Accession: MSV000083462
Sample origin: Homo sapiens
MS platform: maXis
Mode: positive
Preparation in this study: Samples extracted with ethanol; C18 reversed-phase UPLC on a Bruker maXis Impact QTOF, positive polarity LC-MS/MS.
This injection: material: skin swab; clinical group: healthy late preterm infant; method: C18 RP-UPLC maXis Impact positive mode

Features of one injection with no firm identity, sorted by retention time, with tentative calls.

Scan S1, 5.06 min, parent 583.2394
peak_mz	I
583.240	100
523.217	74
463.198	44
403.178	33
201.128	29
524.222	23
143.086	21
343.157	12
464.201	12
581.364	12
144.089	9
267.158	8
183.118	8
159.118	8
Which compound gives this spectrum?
Tentative composition C26H40NaO13+.
Peaks:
143.086 C11H11+
159.118 C12H15+
183.118 C14H15+
201.128 C14H17O+
343.157 C13H27O10+
523.217 C24H36NaO11+ (loss of C2H4O2)
583.240 precursor

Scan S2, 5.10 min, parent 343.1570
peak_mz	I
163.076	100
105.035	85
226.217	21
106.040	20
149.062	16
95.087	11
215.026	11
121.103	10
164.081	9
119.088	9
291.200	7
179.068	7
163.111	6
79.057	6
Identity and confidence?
Tentatively Di(propylene glycol) dibenzoate, CC(COCC(C)OC(=O)c1ccccc1)OC(=O)c1ccccc1 or a related isomer (C20H22O5, [M+H]+). This scan alone may not settle the call.
Structure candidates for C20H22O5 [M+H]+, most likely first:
Di(propylene glycol) dibenzoate, CC(COCC(C)OC(=O)c1ccccc1)OC(=O)c1ccccc1 28%
2-(2-benzoyloxypropoxy)propyl benzoate, CC(COC(=O)c1ccccc1)OCC(C)OC(=O)c1ccccc1 17%
3-(3-benzoyloxypropoxy)propyl benzoate, O=C(OCCCOCCCOC(=O)c1ccccc1)c1ccccc1 8%
not listed 47%
Peaks:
95.087 C7H11+
105.035 C7H5O+
163.076 C10H11O2+
163.111 C11H15O+

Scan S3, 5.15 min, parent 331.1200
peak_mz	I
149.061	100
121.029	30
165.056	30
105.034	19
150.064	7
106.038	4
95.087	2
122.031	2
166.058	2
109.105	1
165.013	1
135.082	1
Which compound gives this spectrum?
Ion C18H19O6+, likely [M+H]+ of C18H18O6; structure open. Likely class: Benzene and substituted derivatives. This scan alone may not settle the call.
Structure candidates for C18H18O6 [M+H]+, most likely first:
O=C(OCCOCCOC(=O)c1ccc(O)cc1)c1ccccc1 (in silico) 15%
O=C(OCCOCCOC(=O)c1ccccc1O)c1ccccc1 (in silico) 6%
not listed 79%
Peaks:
105.034 C7H5O+
121.029 C7H5O2+
149.061 C9H9O2+
165.056 C9H9O3+

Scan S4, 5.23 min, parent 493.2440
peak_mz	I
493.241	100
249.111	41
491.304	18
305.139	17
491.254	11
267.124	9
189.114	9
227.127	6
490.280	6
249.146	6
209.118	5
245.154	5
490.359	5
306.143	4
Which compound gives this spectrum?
Ion C24H38NaO9+, likely [M+Na]+ of C24H38O9; structure open. This scan alone may not settle the call.
Peaks:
189.114 C9H17O4+
209.118 C12H17O3+
493.241 precursor

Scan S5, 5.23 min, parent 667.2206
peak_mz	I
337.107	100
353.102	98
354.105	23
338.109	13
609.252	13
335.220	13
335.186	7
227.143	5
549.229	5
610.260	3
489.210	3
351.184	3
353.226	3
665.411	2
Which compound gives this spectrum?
Tentative formulas, best first: C31H39O16+ 0.44; C29H40NaO16+ 0.18; C38H35O11+ 0.10.

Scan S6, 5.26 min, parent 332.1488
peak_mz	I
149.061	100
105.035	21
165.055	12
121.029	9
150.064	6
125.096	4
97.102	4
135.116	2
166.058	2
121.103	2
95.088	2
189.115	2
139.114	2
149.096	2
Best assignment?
Likely Diethylene glycol dibenzoate, O=C(OCCOCCOC(=O)c1ccccc1)c1ccccc1 (C18H18O5, [M+NH4]+). Likely class: Benzene and substituted derivatives.
Structure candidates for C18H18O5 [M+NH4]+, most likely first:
Diethylene glycol dibenzoate, O=C(OCCOCCOC(=O)c1ccccc1)c1ccccc1 80%
1-(1-benzoyloxyethoxy)ethyl benzoate, CC(OC(=O)c1ccccc1)OC(C)OC(=O)c1ccccc1 4%
not listed 16%
Peaks:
97.102 C7H13+
105.035 C7H5O+ benzoyl
121.029 C7H5O2+ (piece *OC(=O)c1ccccc1)
125.096 C8H13O+
149.061 C9H9O2+ (piece *CCOC(=O)c1ccccc1)
165.055 C9H9O3+ (piece *OCCOC(=O)c1ccccc1)

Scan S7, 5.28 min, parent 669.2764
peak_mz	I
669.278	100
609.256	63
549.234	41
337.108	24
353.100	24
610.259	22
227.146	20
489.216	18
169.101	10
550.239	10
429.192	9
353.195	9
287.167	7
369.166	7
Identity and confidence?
Tentative composition C30H46NaO15+.
Peaks:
227.146 C16H19O+
287.167 C18H23O3+
369.166 C20H26NaO5+
429.192 C22H30NaO7+
669.278 precursor

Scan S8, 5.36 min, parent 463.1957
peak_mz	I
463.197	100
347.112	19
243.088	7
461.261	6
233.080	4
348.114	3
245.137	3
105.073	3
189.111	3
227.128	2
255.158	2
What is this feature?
Tentative composition C22H32NaO9+. This scan alone may not settle the call.
Peaks:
189.111 C9H17O4+
243.088 C11H15O6+
347.112 C16H20NaO7+
463.197 precursor

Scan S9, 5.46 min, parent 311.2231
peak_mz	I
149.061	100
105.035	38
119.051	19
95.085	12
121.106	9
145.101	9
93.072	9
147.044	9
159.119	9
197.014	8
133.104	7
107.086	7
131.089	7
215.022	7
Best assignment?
The ion is C18H31O4+. This scan alone may not settle the call.
Peaks:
95.085 C7H11+
105.035 C7H5O+
107.086 C8H11+
119.051 C8H7O+
145.101 C11H13+
147.044 C9H7O2+
149.061 C9H9O2+

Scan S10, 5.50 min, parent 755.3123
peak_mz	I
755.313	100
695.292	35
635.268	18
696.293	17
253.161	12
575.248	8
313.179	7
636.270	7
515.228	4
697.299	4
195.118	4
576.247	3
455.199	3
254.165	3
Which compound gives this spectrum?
Tentative composition C34H52NaO17+.
Peaks:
195.118 C15H15+
253.161 C18H21O+
575.248 C28H40NaO11+
755.313 precursor

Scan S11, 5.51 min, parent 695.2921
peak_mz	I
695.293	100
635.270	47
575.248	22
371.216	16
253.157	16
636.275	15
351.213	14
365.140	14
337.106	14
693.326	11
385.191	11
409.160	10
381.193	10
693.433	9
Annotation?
Ion C32H48NaO15+, likely [M+Na]+ of C32H48O15; structure open. This scan alone may not settle the call.
Peaks:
371.216 C21H32NaO4+
635.270 C30H44NaO13+ (loss of C2H4O2)
695.293 precursor

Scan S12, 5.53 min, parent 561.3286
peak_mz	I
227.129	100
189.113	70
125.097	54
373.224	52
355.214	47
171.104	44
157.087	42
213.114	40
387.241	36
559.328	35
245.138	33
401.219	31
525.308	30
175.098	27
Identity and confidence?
Tentative composition C28H49O11+.
Peaks:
125.097 C8H13O+
157.087 C8H13O3+
171.104 C9H15O3+
175.098 C8H15O4+
189.113 C9H17O4+
213.114 C11H17O4+
227.129 C12H19O4+
245.138 C12H21O5+
355.214 C19H31O6+
373.224 C19H33O7+
387.241 C20H35O7+
401.219 C20H33O8+
525.308 C28H45O9+ (loss of 2 H2O)

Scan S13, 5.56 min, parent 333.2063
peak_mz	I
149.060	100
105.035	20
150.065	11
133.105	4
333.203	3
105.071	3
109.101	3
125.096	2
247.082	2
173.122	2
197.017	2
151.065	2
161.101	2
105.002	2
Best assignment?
Tentative composition C20H29O4+. This scan alone may not settle the call.
Peaks:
105.035 C7H5O+
149.060 C9H9O2+

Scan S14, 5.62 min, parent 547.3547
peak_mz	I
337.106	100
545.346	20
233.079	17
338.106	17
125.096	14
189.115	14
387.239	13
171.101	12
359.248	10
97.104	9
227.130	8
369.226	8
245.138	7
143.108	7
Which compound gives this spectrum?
Tentative composition C28H51O10+. This scan alone may not settle the call.

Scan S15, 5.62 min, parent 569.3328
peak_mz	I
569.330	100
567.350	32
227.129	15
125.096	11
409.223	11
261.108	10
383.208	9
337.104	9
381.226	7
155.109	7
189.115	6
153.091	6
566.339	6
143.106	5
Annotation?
Tentative composition C28H50NaO10+. This scan alone may not settle the call.
Peaks:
125.096 C8H13O+
143.106 C8H15O2+
227.129 C12H19O4+
261.108 C13H18NaO4+
409.223 C20H34NaO7+
569.330 precursor

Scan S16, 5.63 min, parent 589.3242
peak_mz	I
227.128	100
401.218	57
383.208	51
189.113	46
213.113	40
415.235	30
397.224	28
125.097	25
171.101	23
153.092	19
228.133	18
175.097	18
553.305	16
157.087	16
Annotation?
Tentative composition C29H49O12+. Another ion of the same compound would help confirm this.
Peaks:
125.097 C8H13O+
153.092 C9H13O2+
157.087 C8H13O3+
171.101 C9H15O3+
175.097 C8H15O4+
189.113 C9H17O4+
213.113 C11H17O4+
227.128 C12H19O4+
383.208 C20H31O7+
397.224 C21H33O7+
401.218 C20H33O8+
415.235 C21H35O8+
553.305 C29H45O10+ (loss of 2 H2O)

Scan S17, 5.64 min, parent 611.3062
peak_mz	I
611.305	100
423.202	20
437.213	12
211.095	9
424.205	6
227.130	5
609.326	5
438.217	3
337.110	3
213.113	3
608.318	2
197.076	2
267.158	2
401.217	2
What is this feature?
Tentative composition C29H48NaO12+.
Peaks:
213.113 C11H17O4+
227.130 C12H19O4+
611.305 precursor

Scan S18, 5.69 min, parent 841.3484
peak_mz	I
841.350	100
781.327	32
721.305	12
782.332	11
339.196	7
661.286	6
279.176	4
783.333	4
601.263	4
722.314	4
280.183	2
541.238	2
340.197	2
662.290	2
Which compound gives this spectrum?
Precursor loses C2H4O2 to 781.327, C6H12O6 to 661.286.

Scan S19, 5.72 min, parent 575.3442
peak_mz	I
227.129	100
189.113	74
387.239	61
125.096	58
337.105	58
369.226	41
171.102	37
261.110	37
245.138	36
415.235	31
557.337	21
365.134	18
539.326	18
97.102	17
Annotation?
Tentative composition C29H51O11+.
Peaks:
97.102 C7H13+
125.096 C8H13O+
171.102 C9H15O3+
189.113 C9H17O4+
227.129 C12H19O4+
245.138 C12H21O5+
261.110 C15H17O4+
369.226 C20H33O6+
387.239 C20H35O7+
415.235 C21H35O8+
539.326 C29H47O9+ (loss of 2 H2O)
557.337 C29H49O10+ (loss of H2O)

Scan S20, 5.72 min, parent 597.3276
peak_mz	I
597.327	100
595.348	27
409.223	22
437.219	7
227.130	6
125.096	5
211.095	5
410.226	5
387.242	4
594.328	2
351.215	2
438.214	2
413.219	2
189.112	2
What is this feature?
The ion is C29H50NaO11+. Likely class: Glycerolipids.
Peaks:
125.096 C8H13O+
189.112 C9H17O4+
227.130 C12H19O4+
387.242 C20H35O7+
437.219 C21H34NaO8+
597.327 precursor

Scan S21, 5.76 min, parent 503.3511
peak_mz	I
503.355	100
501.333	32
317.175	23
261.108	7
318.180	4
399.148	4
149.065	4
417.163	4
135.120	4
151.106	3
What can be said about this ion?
Tentative composition C29H47N2O5+. Another ion of the same compound would help confirm this.

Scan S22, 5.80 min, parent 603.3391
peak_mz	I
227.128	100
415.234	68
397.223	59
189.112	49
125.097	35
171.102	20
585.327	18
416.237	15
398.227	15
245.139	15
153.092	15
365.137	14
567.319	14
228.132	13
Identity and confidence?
Tentative composition C30H51O12+.
Peaks:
125.097 C8H13O+
153.092 C9H13O2+
171.102 C9H15O3+
189.112 C9H17O4+
227.128 C12H19O4+
245.139 C12H21O5+
397.223 C21H33O7+
415.234 C21H35O8+
567.319 C30H47O10+ (loss of 2 H2O)
585.327 C30H49O11+ (loss of H2O)

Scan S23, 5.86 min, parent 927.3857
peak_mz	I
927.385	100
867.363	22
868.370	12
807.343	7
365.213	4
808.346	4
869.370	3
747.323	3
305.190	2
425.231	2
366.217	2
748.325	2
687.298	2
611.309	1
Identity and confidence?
Precursor loses C2H4O2 to 867.363, C6H12O6 to 747.323.

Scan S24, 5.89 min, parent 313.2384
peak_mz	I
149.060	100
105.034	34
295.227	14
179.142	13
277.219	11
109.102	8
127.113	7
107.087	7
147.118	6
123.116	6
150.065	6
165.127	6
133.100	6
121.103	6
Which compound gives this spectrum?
The ion is C18H33O4+. This scan alone may not settle the call.
Peaks:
105.034 C7H5O+
107.087 C8H11+
109.102 C8H13+
121.103 C9H13+
123.116 C9H15+
127.113 C8H15O+
133.100 C10H13+
147.118 C11H15+
149.060 C9H9O2+
165.127 C11H17O+
179.142 C12H19O+
277.219 C18H29O2+ (loss of 2 H2O)
295.227 C18H31O3+ (loss of H2O)

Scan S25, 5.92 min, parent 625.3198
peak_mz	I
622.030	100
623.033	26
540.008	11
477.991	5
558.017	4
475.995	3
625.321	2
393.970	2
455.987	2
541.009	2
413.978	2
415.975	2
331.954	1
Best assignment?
Tentative composition C30H50NaO12+. This scan alone may not settle the call. Much of the strong signal is not assigned to this ion.

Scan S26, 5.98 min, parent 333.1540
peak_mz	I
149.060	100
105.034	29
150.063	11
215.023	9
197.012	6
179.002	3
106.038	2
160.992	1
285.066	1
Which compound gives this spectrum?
Likely Diethylene glycol dibenzoate, O=C(OCCOCCOC(=O)c1ccccc1)c1ccccc1 (C18H18O5, [M+NH4]+). What was isolated is the M+1 isotope of that ion.

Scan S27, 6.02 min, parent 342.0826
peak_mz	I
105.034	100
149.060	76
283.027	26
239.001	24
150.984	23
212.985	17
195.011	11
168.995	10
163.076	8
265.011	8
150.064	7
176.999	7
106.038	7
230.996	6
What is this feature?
Probably not a sample metabolite as such: calcium adduct ion, CaC17H19N2OCl+.

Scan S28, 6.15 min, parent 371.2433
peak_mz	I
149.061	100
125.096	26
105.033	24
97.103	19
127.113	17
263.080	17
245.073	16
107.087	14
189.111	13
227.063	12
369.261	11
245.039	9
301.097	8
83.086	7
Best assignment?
Tentative composition C20H35O6+. Another ion of the same compound would help confirm this.
Peaks:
83.086 C6H11+
97.103 C7H13+
105.033 C7H5O+
107.087 C8H11+
125.096 C8H13O+
127.113 C8H15O+
149.061 C9H9O2+
189.111 C9H17O4+

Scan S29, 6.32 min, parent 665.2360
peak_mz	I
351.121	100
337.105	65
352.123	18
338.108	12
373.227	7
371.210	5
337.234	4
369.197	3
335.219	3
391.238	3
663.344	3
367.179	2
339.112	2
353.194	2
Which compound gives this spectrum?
Tentative formulas, best first: C32H42O13P+ 0.14.
